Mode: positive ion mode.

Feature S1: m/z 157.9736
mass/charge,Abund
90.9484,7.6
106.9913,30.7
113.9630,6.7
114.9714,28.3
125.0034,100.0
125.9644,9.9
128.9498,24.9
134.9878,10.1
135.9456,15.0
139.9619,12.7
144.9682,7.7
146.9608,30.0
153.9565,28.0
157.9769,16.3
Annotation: Reads as inorganic or metal-containing ion. (p = 0.80). tR 0.6 min.

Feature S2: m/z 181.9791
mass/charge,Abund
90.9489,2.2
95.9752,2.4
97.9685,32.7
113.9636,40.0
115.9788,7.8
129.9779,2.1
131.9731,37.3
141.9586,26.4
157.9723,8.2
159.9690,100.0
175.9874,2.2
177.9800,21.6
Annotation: Reads as inorganic or metal-containing ion. (p = 0.80). tR 0.6 min.

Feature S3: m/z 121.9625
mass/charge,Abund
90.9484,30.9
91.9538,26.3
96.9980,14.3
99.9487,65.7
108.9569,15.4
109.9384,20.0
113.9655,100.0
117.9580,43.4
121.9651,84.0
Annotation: Reads as inorganic or metal-containing ion. (p = 0.80). tR 0.7 min.

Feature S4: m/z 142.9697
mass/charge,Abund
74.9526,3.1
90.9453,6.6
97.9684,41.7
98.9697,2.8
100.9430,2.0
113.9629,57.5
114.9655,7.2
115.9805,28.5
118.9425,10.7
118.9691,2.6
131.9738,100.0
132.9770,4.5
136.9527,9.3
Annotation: Reads as inorganic or metal-containing ion. (p = 0.80). tR 1.1 min.

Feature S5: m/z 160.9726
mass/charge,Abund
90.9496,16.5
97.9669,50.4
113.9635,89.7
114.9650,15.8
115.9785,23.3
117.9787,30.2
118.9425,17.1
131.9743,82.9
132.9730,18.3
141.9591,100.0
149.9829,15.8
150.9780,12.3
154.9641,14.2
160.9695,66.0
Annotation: Reads as inorganic or metal-containing ion. (p = 0.80). tR 1.2 min.

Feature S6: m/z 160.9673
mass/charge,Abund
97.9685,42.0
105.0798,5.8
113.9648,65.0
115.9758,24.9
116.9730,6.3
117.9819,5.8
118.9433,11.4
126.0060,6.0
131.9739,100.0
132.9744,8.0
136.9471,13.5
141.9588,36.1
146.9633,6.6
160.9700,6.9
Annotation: Reads as inorganic or metal-containing ion. (p = 0.80). tR 1.2 min.

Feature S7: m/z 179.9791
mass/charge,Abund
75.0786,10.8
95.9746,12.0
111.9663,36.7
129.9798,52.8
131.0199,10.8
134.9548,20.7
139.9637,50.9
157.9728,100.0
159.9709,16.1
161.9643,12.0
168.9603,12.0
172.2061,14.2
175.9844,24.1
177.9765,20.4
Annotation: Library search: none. No confident formula. tR 1.4 min.

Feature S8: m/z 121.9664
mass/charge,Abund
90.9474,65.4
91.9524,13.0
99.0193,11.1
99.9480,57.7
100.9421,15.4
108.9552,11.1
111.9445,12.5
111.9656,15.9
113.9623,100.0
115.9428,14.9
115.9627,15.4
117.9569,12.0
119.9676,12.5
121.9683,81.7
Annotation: Reads as inorganic or metal-containing ion. (p = 0.80). tR 1.4 min.

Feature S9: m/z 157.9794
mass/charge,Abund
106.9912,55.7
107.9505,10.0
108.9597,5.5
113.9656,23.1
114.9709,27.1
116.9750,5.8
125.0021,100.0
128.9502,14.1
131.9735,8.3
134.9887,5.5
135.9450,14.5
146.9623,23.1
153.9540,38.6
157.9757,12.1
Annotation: Reads as inorganic or metal-containing ion. A better scan would help confirm this. (p = 0.78). tR 1.5 min.

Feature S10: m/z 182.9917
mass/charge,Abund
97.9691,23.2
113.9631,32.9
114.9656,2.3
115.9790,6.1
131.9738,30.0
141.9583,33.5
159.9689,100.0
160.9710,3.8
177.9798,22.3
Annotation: Reads as inorganic or metal-containing ion. (p = 0.80). tR 1.5 min.

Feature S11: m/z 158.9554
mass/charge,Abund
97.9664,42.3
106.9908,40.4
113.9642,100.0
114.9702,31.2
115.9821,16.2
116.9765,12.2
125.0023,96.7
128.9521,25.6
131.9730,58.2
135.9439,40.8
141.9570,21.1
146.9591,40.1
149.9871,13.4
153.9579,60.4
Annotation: Reads as inorganic or metal-containing ion. A better scan would help confirm this. (p = 0.55). tR 1.5 min.

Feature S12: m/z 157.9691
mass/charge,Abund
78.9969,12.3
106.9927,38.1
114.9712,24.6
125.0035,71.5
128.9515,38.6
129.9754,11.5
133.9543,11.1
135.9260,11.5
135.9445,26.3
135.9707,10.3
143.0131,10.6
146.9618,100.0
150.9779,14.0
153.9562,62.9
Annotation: Reads as inorganic or metal-containing ion. (p = 0.80). tR 1.6 min.

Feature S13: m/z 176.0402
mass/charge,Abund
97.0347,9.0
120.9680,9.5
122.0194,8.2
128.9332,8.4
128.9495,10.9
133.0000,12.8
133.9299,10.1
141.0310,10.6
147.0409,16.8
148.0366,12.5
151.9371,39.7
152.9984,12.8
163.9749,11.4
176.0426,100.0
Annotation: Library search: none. No confident formula. tR 2.2 min.

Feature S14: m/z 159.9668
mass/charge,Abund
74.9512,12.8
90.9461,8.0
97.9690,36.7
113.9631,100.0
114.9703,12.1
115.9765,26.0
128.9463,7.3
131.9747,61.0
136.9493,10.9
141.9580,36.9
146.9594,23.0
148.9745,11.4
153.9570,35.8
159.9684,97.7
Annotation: Reads as inorganic or metal-containing ion. (p = 0.80). tR 2.3 min.

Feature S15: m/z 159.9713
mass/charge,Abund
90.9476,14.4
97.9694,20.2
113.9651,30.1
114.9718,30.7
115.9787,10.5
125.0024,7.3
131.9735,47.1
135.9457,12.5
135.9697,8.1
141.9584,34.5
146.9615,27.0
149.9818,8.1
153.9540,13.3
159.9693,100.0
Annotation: Reads as inorganic or metal-containing ion. (p = 0.80). tR 2.4 min.

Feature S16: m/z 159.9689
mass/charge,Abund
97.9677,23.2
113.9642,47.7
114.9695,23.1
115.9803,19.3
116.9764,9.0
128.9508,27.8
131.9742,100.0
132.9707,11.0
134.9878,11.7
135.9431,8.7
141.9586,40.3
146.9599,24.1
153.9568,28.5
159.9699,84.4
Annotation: Reads as inorganic or metal-containing ion. (p = 0.80). tR 2.4 min.

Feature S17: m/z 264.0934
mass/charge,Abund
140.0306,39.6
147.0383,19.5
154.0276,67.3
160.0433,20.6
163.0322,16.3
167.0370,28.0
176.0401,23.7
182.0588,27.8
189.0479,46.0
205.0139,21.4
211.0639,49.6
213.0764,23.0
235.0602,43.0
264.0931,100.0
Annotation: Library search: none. No confident formula. tR 2.8 min.

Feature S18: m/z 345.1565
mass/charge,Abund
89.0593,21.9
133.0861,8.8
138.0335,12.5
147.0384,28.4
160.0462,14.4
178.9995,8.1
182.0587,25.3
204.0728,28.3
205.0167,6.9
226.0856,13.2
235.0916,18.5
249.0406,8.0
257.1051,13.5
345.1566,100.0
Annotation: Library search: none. No confident formula. tR 3.1 min.

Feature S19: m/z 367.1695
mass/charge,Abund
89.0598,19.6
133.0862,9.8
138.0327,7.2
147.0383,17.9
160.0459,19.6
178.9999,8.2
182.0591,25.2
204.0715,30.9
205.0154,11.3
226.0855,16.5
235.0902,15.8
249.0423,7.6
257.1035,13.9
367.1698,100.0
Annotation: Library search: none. No confident formula. tR 3.1 min.

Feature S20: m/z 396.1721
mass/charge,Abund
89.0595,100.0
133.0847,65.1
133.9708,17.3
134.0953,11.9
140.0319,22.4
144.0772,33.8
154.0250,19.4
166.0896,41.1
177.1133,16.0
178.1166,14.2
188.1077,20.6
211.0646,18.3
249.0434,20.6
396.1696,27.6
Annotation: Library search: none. No confident formula. tR 3.2 min.

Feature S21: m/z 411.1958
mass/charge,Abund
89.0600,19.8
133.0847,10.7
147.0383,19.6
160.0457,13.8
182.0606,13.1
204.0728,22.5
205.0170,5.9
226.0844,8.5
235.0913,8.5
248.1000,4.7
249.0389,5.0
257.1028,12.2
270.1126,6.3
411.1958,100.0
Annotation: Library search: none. No confident formula. tR 3.2 min.

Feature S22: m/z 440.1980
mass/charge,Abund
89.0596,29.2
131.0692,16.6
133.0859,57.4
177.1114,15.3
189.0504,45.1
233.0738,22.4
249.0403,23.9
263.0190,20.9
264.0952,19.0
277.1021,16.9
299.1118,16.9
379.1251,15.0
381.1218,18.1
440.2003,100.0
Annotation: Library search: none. No confident formula. tR 3.3 min.

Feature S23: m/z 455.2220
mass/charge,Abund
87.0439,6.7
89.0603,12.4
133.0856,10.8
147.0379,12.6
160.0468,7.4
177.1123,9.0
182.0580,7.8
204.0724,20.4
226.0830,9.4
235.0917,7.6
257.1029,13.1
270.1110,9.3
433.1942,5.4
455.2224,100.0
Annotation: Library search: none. No confident formula. tR 3.3 min.

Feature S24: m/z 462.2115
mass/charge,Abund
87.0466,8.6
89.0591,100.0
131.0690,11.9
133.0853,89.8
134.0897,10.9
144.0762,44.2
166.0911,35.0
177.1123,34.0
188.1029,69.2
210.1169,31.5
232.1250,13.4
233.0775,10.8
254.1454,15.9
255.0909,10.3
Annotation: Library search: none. No confident formula. tR 3.4 min.

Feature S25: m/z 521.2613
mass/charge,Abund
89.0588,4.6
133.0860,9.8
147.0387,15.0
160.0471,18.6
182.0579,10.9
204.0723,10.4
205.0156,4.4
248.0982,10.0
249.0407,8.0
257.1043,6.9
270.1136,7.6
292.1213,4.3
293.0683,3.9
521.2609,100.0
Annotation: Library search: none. No confident formula. tR 3.4 min.

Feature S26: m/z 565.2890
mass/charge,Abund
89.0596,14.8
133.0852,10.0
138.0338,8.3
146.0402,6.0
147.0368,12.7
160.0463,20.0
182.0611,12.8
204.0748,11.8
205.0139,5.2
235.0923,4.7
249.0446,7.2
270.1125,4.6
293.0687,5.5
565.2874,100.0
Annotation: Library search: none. No confident formula. tR 3.5 min.

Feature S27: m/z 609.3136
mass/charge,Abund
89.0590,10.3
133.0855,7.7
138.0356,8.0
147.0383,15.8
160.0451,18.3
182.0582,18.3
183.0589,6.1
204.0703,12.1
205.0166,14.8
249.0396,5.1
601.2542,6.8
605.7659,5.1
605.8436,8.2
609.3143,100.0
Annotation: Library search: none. No confident formula. tR 3.6 min.

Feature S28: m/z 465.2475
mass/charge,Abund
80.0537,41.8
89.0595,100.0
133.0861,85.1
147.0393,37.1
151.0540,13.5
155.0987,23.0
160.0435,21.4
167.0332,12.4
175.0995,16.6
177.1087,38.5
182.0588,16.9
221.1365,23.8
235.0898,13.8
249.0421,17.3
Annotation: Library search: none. No confident formula. tR 3.7 min.

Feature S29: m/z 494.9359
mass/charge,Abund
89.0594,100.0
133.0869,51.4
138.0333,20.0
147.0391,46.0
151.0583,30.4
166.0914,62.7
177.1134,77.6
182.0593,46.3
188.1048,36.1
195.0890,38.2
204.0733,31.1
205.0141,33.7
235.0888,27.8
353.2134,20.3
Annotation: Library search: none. No confident formula. tR 3.8 min.

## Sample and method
Sample origin: Homo sapiens
MS platform: maXis
Preparation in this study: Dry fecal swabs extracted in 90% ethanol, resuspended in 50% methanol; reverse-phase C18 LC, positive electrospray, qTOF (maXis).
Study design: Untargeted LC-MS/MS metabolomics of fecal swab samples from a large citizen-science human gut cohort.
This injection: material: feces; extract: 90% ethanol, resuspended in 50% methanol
Project: AmericanGut3K dataset
